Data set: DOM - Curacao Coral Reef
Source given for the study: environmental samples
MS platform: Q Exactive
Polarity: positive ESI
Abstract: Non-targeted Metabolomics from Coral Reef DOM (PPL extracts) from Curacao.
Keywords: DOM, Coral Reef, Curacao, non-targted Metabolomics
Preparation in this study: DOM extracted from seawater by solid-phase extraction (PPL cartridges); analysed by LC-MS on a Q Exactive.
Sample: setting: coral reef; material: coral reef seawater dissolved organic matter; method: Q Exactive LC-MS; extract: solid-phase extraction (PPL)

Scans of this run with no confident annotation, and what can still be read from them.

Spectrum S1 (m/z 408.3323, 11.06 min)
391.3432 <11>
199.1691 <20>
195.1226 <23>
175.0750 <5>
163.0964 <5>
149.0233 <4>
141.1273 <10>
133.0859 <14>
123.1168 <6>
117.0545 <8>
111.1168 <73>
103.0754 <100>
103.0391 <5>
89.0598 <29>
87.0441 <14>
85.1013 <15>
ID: Ion formula probably C21H46NO6+.
Assigned peaks: m/z 85.1013 C6H13+ | m/z 87.0441 C4H7O2+ | m/z 103.0391 C4H7O3+ | m/z 103.0754 C5H11O2+ | m/z 111.1168 C8H15+ | m/z 117.0545 C5H9O3+ | m/z 123.1168 C9H15+ | m/z 141.1273 C9H17O+ | m/z 163.0964 C7H15O4+ | m/z 195.1226 C8H19O5+ | m/z 199.1691 C12H23O2+

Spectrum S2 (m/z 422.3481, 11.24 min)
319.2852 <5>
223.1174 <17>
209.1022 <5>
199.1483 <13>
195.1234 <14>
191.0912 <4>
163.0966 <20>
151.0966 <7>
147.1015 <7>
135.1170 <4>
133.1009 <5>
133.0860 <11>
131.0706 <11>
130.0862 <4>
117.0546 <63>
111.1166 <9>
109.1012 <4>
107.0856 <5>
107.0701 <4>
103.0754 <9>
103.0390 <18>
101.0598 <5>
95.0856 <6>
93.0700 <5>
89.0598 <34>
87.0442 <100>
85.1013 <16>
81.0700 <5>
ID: Ion C22H48NO6+, likely [M+NH4]+ of C22H44O6; structure open.
Assigned peaks: m/z 81.0700 C6H9+ | m/z 85.1013 C6H13+ | m/z 87.0442 C4H7O2+ | m/z 93.0700 C7H9+ | m/z 95.0856 C7H11+ | m/z 101.0598 C5H9O2+ | m/z 103.0390 C4H7O3+ | m/z 103.0754 C5H11O2+ | m/z 107.0701 C4H11O3+ | m/z 107.0856 C8H11+ | m/z 109.1012 C8H13+ | m/z 111.1166 C8H15+ | m/z 117.0546 C5H9O3+ | m/z 131.0706 C6H11O3+ | m/z 133.1009 C10H13+ | m/z 135.1170 C10H15+ | m/z 147.1015 C7H15O3+ | m/z 151.0966 C6H15O4+ | m/z 163.0966 C7H15O4+ | m/z 191.0912 C8H15O5+ | m/z 195.1234 C8H19O5+ | m/z 199.1483 C15H19+ | m/z 209.1022 C8H17O6+ | m/z 223.1174 C9H19O6+ | m/z 319.2852 C18H39O4+
Structure candidates for C22H44O6 [M+NH4]+, most likely first: methyl 2-[2-[2-(2-tridecoxyethoxy)ethoxy]ethoxy]acetate, CCCCCCCCCCCCCOCCOCCOCCOCC(=O)OC: 14% | methyl 3-[2-[2-(2-dodecoxyethoxy)ethoxy]ethoxy]propanoate, CCCCCCCCCCCCOCCOCCOCCOCCC(=O)OC: 5% | something else: 81%

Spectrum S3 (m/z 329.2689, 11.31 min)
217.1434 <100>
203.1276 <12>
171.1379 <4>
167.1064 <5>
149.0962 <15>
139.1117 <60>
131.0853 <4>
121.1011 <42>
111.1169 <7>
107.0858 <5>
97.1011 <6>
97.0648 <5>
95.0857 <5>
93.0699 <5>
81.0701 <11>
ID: Tentatively 10-O-hexyl 1-O-propyl decanedioate, CCCCCCOC(=O)CCCCCCCCC(=O)OCCC or a related isomer (C19H36O4, [M+H]+). Likely class: Fatty Acyls.
Assigned peaks: m/z 81.0701 C6H9+ | m/z 93.0699 C7H9+ | m/z 95.0857 C7H11+ | m/z 97.0648 C6H9O+ | m/z 97.1011 C7H13+ | m/z 107.0858 C8H11+ | m/z 111.1169 C8H15+ | m/z 121.1011 C9H13+ | m/z 131.0853 C10H11+ | m/z 139.1117 C9H15O+ | m/z 149.0962 C10H13O+ | m/z 167.1064 C10H15O2+ | m/z 171.1379 C10H19O2+ | m/z 203.1276 C10H19O4+ | m/z 217.1434 C11H21O4+

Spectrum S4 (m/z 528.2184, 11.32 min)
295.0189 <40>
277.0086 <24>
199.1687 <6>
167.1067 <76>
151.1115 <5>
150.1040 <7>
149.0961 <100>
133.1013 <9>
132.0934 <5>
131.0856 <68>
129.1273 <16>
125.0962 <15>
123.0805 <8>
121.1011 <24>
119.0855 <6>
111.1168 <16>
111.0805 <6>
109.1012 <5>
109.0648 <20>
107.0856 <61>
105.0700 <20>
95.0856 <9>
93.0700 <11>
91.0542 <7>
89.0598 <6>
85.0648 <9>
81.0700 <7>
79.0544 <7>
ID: Fragments with one fitting formula: 167.1067 C10H15O2+, 149.0961 C10H13O+, 133.1013 C10H13+, 131.0856 C10H11+, 129.1273 C8H17O+, 125.0962 C8H13O+, 123.0805 C8H11O+, 121.1011 C9H13+, 119.0855 C9H11+, 111.1168 C8H15+, 111.0805 C7H11O+, 109.1012 C8H13+, 109.0648 C7H9O+, 107.0856 C8H11+, 105.0700 C8H9+, 95.0856 C7H11+, 93.0700 C7H9+, 91.0542 C7H7+, 89.0598 C4H9O2+, 85.0648 C5H9O+, 81.0700 C6H9+, 79.0544 C6H7+. Formula candidates: C25H39NO7PS+ (100% of fragment height).

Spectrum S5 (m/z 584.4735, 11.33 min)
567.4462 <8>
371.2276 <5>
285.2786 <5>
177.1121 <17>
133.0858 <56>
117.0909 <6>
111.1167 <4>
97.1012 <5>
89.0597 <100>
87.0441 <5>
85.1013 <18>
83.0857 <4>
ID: Tentatively CCCCCCCCCCCCCCOCCOCCOCCOCCOCCOCCOCCOCCO or a related isomer (C30H62O9, [M+NH4]+).
Assigned peaks: m/z 83.0857 C6H11+ | m/z 85.1013 C6H13+ | m/z 87.0441 C4H7O2+ | m/z 89.0597 C4H9O2+ | m/z 97.1012 C7H13+ | m/z 111.1167 C8H15+ | m/z 117.0909 C6H13O2+ | m/z 133.0858 C6H13O3+ | m/z 177.1121 C8H17O4+ | m/z 285.2786 C18H37O2+ | m/z 371.2276 C16H35O9+ | m/z 567.4462 C30H63O9+ loss of NH3
Structure candidates for C30H62O9 [M+NH4]+, most likely first: CCCCCCCCCCCCCCOCCOCCOCCOCCOCCOCCOCCOCCO: 65% | something else: 35%

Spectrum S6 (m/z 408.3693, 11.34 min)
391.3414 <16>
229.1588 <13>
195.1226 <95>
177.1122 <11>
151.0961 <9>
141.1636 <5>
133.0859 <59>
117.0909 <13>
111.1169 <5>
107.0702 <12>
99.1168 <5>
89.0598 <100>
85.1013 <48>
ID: Precursor loses NH3 to 391.3414. Fragments with one fitting formula: 141.1636 C10H21+, 133.0859 C6H13O3+, 117.0909 C6H13O2+, 111.1169 C8H15+, 107.0702 C4H11O3+, 89.0598 C4H9O2+, 85.1013 C6H13+. Commonly read as 133.0859 (polyethylene glycol unit), 89.0598 (polyethylene glycol unit), though other structures fit.

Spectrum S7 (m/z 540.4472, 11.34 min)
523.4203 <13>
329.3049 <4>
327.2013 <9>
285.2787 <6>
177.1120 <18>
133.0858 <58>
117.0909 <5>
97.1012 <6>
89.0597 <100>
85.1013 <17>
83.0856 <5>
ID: Tentatively CCCCCCCCCCCCCCOCCOCCOCCOCCOCCOCCOCCO or a related isomer (C28H58O8, [M+NH4]+). Likely class: Organooxygen compounds.
Assigned peaks: m/z 83.0856 C6H11+ | m/z 85.1013 C6H13+ | m/z 97.1012 C7H13+ | m/z 117.0909 C6H13O2+ | m/z 285.2787 C18H37O2+ | m/z 327.2013 C14H31O8+ | m/z 523.4203 C28H59O8+ loss of NH3
Structure candidates for C28H58O8 [M+NH4]+, most likely first: CCCCCCCCCCCCCCOCCOCCOCCOCCOCCOCCOCCO: 53% | something else: 47%

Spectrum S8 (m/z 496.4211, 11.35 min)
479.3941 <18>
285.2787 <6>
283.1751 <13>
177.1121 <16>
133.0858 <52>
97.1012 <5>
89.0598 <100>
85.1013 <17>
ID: Tentatively 3,6,9,12,15,18-Hexaoxadotriacontan-1-ol, CCCCCCCCCCCCCCOCCOCCOCCOCCOCCOCCO or a related isomer (C26H54O7, [M+NH4]+).
Assigned peaks: m/z 85.1013 C6H13+ | m/z 97.1012 C7H13+ | m/z 283.1751 C12H27O7+ | m/z 479.3941 C26H55O7+ loss of NH3
Structure candidates for C26H54O7 [M+NH4]+, most likely first: 3,6,9,12,15,18-Hexaoxadotriacontan-1-ol, CCCCCCCCCCCCCCOCCOCCOCCOCCOCCOCCO: 59% | something else: 41%

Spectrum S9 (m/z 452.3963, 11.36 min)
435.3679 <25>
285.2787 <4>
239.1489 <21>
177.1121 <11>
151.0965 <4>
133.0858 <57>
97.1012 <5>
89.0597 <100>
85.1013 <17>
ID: Likely CCCCCCCCCCCCCCOCCOCCOCCOCCOCCO or a close isomer (C24H50O6, [M+NH4]+).
Assigned peaks: m/z 85.1013 C6H13+ | m/z 97.1012 C7H13+ | m/z 151.0965 C6H15O4+ | m/z 239.1489 C10H23O6+ | m/z 435.3679 C24H51O6+ loss of NH3
Structure candidates for C24H50O6 [M+NH4]+, most likely first: CCCCCCCCCCCCCCOCCOCCOCCOCCOCCO: 73% | something else: 27%

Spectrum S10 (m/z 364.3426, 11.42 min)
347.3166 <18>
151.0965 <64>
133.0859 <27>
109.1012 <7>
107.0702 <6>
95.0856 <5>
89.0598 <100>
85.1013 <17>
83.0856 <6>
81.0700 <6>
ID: Tentatively 2-[2-(2-tetradecoxyethoxy)ethoxy]ethanol, CCCCCCCCCCCCCCOCCOCCOCCO or a related isomer (C20H42O4, [M+NH4]+). Likely class: Organooxygen compounds.
Assigned peaks: m/z 81.0700 C6H9+ | m/z 83.0856 C6H11+ | m/z 85.1013 C6H13+ | m/z 95.0856 C7H11+ | m/z 107.0702 C4H11O3+ | m/z 109.1012 C8H13+ | m/z 151.0965 C6H15O4+ | m/z 347.3166 C20H43O4+ loss of NH3
Structure candidates for C20H42O4 [M+NH4]+, most likely first: 2-[2-(2-tetradecoxyethoxy)ethoxy]ethanol, CCCCCCCCCCCCCCOCCOCCOCCO: 61% | something else: 39%

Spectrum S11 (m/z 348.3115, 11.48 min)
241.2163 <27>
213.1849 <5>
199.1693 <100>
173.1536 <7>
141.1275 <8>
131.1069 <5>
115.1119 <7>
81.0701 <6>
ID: Ion C19H42NO4+, likely [M+NH4]+ of C19H38O4; structure open. Some main peaks are unassigned, so the spectrum may be mixed.

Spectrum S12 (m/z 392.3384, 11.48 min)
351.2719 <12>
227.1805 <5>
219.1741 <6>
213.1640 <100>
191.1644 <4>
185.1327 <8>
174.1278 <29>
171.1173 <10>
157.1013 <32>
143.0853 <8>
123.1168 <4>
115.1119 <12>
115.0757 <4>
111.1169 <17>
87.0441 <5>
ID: Fragments with one fitting formula: 174.1278 C12H16N+, 171.1173 C13H15+, 157.1013 C12H13+, 143.0853 C11H11+, 115.1119 C7H15O+, 111.1169 C8H15+. Formula candidates: C21H46NO5+ (81% of fragment height).

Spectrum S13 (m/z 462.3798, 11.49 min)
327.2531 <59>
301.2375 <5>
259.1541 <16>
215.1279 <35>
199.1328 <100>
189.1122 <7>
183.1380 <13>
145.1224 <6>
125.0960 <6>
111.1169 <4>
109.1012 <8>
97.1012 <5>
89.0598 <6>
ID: Fragments with one fitting formula: 145.1224 C8H17O2+, 125.0960 C8H13O+, 109.1012 C8H13+, 89.0598 C4H9O2+. Formula candidates: C25H52NO6+ (76% of fragment height).

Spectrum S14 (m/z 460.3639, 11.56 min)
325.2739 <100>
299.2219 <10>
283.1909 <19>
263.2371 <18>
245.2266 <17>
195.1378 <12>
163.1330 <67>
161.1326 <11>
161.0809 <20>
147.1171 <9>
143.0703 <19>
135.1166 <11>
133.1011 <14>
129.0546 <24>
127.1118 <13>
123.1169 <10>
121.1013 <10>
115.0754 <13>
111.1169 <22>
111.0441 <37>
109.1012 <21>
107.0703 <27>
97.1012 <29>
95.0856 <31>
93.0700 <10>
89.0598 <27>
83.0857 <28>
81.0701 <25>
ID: Ion C25H50NO6+, likely [M+NH4]+ of C25H46O6; structure open. A better scan would help confirm this.
Assigned peaks: m/z 81.0701 C6H9+ | m/z 83.0857 C6H11+ | m/z 93.0700 C7H9+ | m/z 95.0856 C7H11+ | m/z 97.1012 C7H13+ | m/z 107.0703 C4H11O3+ | m/z 109.1012 C8H13+ | m/z 111.0441 C6H7O2+ | m/z 111.1169 C8H15+ | m/z 115.0754 C6H11O2+ | m/z 121.1013 C9H13+ | m/z 123.1169 C9H15+ | m/z 127.1118 C8H15O+ | m/z 129.0546 C6H9O3+ | m/z 133.1011 C10H13+ | m/z 135.1166 C10H15+ | m/z 143.0703 C7H11O3+ | m/z 147.1171 C11H15+ | m/z 161.0809 C7H13O4+ | m/z 161.1326 C12H17+ | m/z 163.1330 C8H19O3+ | m/z 195.1378 C12H19O2+ | m/z 245.2266 C18H29+ | m/z 299.2219 C17H31O4+ | m/z 325.2739 C20H37O3+

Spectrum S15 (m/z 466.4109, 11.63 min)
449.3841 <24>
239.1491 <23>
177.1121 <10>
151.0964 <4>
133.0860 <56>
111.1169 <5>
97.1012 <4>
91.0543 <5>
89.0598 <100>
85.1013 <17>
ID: Tentatively CCCCCCCCCCCCCCCOCCOCCOCCOCCOCCO or a related isomer (C25H52O6, [M+NH4]+).
Assigned peaks: m/z 85.1013 C6H13+ | m/z 91.0543 C7H7+ | m/z 97.1012 C7H13+ | m/z 111.1169 C8H15+ | m/z 151.0964 C6H15O4+ | m/z 239.1491 C10H23O6+ | m/z 449.3841 C25H53O6+ loss of NH3
Structure candidates for C25H52O6 [M+NH4]+, most likely first: CCCCCCCCCCCCCCCOCCOCCOCCOCCOCCO: 54% | something else: 46%

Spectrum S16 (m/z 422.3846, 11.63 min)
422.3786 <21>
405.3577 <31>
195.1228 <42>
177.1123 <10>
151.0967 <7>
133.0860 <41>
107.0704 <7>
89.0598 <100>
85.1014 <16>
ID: Tentatively 2-[2-[2-(2-pentadecoxyethoxy)ethoxy]ethoxy]ethanol, CCCCCCCCCCCCCCCOCCOCCOCCOCCO or a related isomer (C23H48O5, [M+NH4]+). Likely class: Organooxygen compounds.
Assigned peaks: m/z 85.1014 C6H13+ | m/z 107.0704 C4H11O3+ | m/z 151.0967 C6H15O4+ | m/z 195.1228 C8H19O5+ | m/z 405.3577 C23H49O5+ loss of NH3
Structure candidates for C23H48O5 [M+NH4]+, most likely first: 2-[2-[2-(2-pentadecoxyethoxy)ethoxy]ethoxy]ethanol, CCCCCCCCCCCCCCCOCCOCCOCCOCCO: 52% | something else: 48%

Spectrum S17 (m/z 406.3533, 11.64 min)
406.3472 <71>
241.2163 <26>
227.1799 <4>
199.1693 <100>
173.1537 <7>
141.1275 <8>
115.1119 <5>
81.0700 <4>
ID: Formula candidates: C22H48NO5+ (82% of fragment height). Under C22H48NO5+: main product ions: 199.1693 C12H23O2+, 173.1537 C10H21O2+, 141.1275 C9H17O+, 115.1119 C7H15O+, 81.0700 C6H9+.

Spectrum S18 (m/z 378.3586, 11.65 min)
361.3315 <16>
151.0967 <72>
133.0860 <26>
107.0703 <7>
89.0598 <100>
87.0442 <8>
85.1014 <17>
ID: Tentatively 2-[2-(2-pentadecoxyethoxy)ethoxy]ethanol, CCCCCCCCCCCCCCCOCCOCCOCCO or a related isomer (C21H44O4, [M+NH4]+).
Assigned peaks: m/z 85.1014 C6H13+ | m/z 87.0442 C4H7O2+ | m/z 107.0703 C4H11O3+ | m/z 151.0967 C6H15O4+ | m/z 361.3315 C21H45O4+ loss of NH3
Structure candidates for C21H44O4 [M+NH4]+, most likely first: 2-[2-(2-pentadecoxyethoxy)ethoxy]ethanol, CCCCCCCCCCCCCCCOCCOCCOCCO: 66% | something else: 34%

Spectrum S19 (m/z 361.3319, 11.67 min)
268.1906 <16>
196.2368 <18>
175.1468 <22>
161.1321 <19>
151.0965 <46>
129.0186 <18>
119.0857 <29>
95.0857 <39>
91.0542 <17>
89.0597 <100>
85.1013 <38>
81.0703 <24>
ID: The ion is C21H45O4+. A better scan would help confirm this.
Assigned peaks: m/z 81.0703 C6H9+ | m/z 85.1013 C6H13+ | m/z 91.0542 C7H7+ | m/z 95.0857 C7H11+ | m/z 119.0857 C9H11+ | m/z 151.0965 C6H15O4+ | m/z 161.1321 C12H17+
